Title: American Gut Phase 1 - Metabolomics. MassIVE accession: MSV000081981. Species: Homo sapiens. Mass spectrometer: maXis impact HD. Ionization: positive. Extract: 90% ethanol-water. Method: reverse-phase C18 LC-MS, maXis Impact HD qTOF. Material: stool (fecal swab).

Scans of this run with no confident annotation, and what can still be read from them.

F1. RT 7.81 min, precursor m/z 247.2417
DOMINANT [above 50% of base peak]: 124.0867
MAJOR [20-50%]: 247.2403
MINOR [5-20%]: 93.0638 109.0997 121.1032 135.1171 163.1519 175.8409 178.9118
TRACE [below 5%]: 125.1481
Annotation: Best ion formula, uncertain: C18H31+. This scan alone may not settle the call. Some main peaks are unassigned, so the spectrum may be mixed.

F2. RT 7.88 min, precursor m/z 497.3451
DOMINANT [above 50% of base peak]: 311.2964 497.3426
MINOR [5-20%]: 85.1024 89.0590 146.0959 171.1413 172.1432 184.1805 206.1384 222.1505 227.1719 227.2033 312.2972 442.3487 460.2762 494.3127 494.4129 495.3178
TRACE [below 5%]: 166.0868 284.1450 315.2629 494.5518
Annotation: Low-mass fragments fit 172.1432 C8H18N3O+, 166.0868 C9H12NO2+, 146.0959 C10H12N+, 89.0590 C4H9O2+. Formula: undetermined. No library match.

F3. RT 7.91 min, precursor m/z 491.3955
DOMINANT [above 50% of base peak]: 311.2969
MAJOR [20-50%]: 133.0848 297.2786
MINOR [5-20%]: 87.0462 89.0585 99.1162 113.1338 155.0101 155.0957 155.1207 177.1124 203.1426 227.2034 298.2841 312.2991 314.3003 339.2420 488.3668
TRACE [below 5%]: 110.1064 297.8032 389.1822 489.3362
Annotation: Composition C27H55O7+; not identified further. This scan alone may not settle the call.

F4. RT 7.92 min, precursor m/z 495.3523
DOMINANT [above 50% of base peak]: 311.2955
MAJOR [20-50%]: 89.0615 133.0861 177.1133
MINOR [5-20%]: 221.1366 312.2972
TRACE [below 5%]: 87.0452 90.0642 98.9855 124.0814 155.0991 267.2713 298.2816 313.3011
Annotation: Best ion formula, uncertain: C24H52N2O6P+. This scan alone may not settle the call.
Fragment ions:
  311.2955 C20H39O2+

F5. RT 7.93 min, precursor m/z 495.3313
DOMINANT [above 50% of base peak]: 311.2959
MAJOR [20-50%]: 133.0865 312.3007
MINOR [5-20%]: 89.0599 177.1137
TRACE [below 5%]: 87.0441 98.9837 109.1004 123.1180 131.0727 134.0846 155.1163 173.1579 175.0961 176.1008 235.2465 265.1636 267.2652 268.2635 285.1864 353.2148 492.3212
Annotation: Low-mass fragments fit 89.0599 C4H9O2+. Formula: undetermined. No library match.

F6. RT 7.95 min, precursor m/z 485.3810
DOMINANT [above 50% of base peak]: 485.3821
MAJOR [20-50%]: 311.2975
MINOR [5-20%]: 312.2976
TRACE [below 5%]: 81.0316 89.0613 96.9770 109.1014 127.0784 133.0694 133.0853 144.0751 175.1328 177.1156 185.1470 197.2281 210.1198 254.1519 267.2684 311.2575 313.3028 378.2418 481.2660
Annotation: Best ion formula, uncertain: C28H53O6+. This scan alone may not settle the call.

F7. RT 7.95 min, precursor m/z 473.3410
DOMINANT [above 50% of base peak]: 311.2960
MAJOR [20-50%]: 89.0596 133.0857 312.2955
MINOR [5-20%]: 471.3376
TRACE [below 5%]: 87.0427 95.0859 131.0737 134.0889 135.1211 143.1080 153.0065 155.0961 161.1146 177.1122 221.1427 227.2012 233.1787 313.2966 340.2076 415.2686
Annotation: Best ion formula, uncertain: C31H46NaO2+. This scan alone may not settle the call.

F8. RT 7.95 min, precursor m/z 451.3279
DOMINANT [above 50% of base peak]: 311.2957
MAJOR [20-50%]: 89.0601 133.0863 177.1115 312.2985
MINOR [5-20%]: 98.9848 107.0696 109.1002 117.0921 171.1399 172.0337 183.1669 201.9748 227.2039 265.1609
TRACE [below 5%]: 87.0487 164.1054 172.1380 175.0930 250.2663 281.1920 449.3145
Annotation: Low-mass fragments fit 109.1002 C8H13+, 107.0696 C4H11O3+, 89.0601 C4H9O2+. Candidate ion formulas, none certain: C23H47O8+ (47% of fragment height). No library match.
